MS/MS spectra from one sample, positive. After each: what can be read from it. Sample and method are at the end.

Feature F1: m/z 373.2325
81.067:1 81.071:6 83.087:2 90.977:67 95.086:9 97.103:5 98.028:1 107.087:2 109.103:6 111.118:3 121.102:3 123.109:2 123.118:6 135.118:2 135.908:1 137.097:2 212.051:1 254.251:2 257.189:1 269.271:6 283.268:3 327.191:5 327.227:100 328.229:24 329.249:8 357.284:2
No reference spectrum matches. No confident formula. Mass differences fit CH2O2 to 327.227. Small ions: 95.086 C7H11+. Observed at 341 s.

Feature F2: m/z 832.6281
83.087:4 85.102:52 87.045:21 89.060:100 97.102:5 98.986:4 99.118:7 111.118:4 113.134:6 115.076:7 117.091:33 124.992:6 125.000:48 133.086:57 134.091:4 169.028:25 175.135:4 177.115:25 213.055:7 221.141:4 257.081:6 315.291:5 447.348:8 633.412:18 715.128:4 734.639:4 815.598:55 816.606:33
Tentative composition C42H88NO14+. What was isolated is the M+2 isotope of that ion. Observed at 357 s.

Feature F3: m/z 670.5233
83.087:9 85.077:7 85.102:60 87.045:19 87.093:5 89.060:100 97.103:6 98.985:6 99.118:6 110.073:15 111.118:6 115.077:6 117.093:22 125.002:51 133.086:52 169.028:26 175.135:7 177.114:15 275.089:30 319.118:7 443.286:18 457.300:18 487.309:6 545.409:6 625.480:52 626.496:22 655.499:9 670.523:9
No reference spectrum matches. No confident formula. Small ions: 133.086 C6H13O3+, 111.118 C8H15+, 89.060 C4H9O2+, 85.102 C6H13+. Observed at 358 s.

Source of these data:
Source: Homo sapiens
Acquired on: Q Exactive
Preparation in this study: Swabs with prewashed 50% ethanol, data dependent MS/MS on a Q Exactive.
Material: skin or object surface swab
Extract: 50% ethanol swab
Project: MS Group 4 Person 4.1 through 4.4
